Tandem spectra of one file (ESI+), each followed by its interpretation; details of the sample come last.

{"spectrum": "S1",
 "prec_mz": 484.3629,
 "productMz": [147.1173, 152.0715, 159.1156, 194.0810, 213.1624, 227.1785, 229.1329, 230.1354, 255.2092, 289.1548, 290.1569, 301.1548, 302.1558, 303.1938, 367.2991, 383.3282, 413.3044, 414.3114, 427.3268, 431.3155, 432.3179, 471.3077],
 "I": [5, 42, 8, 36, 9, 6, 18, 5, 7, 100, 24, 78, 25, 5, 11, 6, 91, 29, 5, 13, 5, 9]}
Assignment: Best ion formula, uncertain: C27H50NO6+. Elutes at 326 s.

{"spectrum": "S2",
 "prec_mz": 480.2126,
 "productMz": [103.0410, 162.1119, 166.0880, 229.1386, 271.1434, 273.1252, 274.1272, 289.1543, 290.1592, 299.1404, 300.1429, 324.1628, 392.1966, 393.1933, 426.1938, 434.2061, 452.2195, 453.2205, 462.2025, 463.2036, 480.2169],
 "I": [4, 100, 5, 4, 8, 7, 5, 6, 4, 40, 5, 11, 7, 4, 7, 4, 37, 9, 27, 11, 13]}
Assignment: Ion C26H30N3O6+, likely [M+H]+ of C26H29N3O6; structure open. Likely class: Tetrapyrroles and derivatives. This scan alone may not settle the call. Elutes at 321 s.
Possible structures for C26H29N3O6 [M+H]+ (probability): C=CC1=C(C)C(=Cc2[nH]c(Cc3[nH]c(C=O)c(C)c3CCC(=O)O)c(CCC(=O)O)c2C)NC1=O 0.10; C=CC1=C(C)C(=O)NC1=Cc1[nH]c(Cc2[nH]c(C=O)c(C)c2CCC(=O)O)c(CCC(=O)O)c1C 0.05; other 0.85
Peak assignments: 480.2169 = C26H30N3O6+ precursor; 462.2025 = C26H28N3O5+ (H2O lost); 434.2061 = C25H28N3O4+ (CH2O2 lost); 392.1966 = C23H26N3O3+ (C3H4O3 lost); 324.1628 = C23H20N2+•; 299.1404 = C20H17N3+•; 289.1543 = C16H21N2O3+; 274.1272 = C12H20NO6+; 271.1434 = C16H19N2O2+; 162.1119 = C7H16NO3+

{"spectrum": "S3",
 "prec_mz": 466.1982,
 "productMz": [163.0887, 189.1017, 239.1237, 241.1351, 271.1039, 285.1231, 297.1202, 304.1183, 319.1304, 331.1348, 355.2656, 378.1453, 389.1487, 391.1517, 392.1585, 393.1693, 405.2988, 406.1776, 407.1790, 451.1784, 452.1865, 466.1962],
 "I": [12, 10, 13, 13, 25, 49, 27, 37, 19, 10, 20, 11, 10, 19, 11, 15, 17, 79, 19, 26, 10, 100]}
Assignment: Ion C25H28N3O6+, likely [M+H]+ of C25H27N3O6; structure open. Likely class: Tetrapyrroles and derivatives. Elutes at 277 s.
Possible structures for C25H27N3O6 [M+H]+ (probability): Uroerythrin, C=CC1=C(C)C(=O)N=C1C=c1[nH]c(=Cc2[nH]c(O)c(C)c2CCC(=O)O)c(CCC(=O)O)c1C 0.29; C=CC1=C(C)C(=Cc2[nH]c(C=C3NC(=O)C(C)=C3CCC(=O)O)c(CCC(=O)O)c2C)NC1=O 0.25; other 0.46
Peak assignments: 466.1962 = C25H28N3O6+ precursor; 393.1693 = C24H25O5+ (CH3N3O lost); 392.1585 = C22H22N3O4+ (C3H6O2 lost); 389.1487 = C23H21N2O4+ (C2H7NO2 lost); 319.1304 = C19H17N3O2+•; 304.1183 = C16H18NO5+; 297.1202 = C14H19NO6+•; 285.1231 = C16H17N2O3+; 271.1039 = C12H17NO6+•; 239.1237 = C8H19N2O6+; 189.1017 = C11H13N2O+

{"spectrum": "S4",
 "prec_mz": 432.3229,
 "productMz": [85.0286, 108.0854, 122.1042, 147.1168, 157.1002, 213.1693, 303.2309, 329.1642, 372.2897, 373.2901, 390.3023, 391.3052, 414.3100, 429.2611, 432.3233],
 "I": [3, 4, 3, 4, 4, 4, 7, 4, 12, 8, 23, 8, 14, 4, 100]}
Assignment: Ion C25H42N3O3+, likely [M+H]+ of C25H41N3O3; structure open. Elutes at 301 s.

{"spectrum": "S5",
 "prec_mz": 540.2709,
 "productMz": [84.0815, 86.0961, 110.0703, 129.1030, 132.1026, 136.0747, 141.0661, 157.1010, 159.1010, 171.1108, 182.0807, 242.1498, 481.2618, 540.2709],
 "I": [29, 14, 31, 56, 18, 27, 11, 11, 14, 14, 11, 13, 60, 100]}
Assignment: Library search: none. No formula scored well. Fragments with one fitting formula: 157.1010 C12H13+, 110.0703 C5H8N3+, 86.0961 C5H12N+. Elutes at 195 s.

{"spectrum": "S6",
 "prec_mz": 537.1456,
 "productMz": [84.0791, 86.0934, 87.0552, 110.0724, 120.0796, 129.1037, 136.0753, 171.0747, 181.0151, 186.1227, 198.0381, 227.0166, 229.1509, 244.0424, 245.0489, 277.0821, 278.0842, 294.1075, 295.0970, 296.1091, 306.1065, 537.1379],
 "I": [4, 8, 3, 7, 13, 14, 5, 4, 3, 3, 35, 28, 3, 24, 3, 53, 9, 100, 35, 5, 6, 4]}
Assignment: Ion C23H26FN4O8S+, likely [M+H]+ of C23H25FN4O8S; structure open. Likely class: Carboxylic acids and derivatives. Elutes at 201 s.
Possible structures for C23H25FN4O8S [M+H]+ (probability): CC1CCOC2Cn3cc(C(=O)NCc4cc(SCC(N)C(=O)O)c(F)cc4O)c(=O)c(O)c3C(=O)N12 0.40; CC1CCOC2Cn3cc(C(=O)NCc4cc(SCC(N)C(=O)O)c(O)cc4F)c(=O)c(O)c3C(=O)N12 0.18; other 0.42
Peak assignments: 537.1379 = C23H26FN4O8S+ precursor; 198.0381 = C9H9FNOS+; 136.0753 = C8H10NO+; 120.0796 = C8H10N+

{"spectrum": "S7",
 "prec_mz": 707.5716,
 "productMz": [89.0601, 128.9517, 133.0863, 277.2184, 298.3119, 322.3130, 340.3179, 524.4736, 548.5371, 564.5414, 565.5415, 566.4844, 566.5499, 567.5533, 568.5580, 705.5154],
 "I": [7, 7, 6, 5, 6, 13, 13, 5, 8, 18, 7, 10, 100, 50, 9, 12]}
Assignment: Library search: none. No formula scored well. Precursor loses C2H8NO4P to 566.5499. Fragments with one fitting formula: 133.0863 C6H13O3+, 89.0601 C4H9O2+. Elutes at 492 s.

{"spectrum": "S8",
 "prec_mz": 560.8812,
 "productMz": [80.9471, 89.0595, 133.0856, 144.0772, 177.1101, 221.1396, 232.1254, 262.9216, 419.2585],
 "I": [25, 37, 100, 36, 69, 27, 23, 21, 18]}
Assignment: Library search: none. No formula scored well. Fragments with one fitting formula: 133.0856 C6H13O3+, 89.0595 C4H9O2+. Elutes at 436 s.

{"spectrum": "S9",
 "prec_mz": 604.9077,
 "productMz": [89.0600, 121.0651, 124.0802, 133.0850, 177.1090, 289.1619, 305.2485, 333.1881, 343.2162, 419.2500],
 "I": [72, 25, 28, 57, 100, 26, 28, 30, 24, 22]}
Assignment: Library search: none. No formula scored well. Fragments with one fitting formula: 121.0651 C8H9O+, 89.0600 C4H9O2+. Elutes at 434 s.

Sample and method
Organism: Homo sapiens
Acquired on: maXis
Preparation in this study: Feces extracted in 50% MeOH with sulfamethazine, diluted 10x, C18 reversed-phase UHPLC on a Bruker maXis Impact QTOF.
Sample metadata: material: feces; treatment: with buffer; method: C18 RP-UHPLC, Bruker maXis Impact; extract: 50% methanol; clinical group: HIV infection with opioid and methamphetamine addiction
Study: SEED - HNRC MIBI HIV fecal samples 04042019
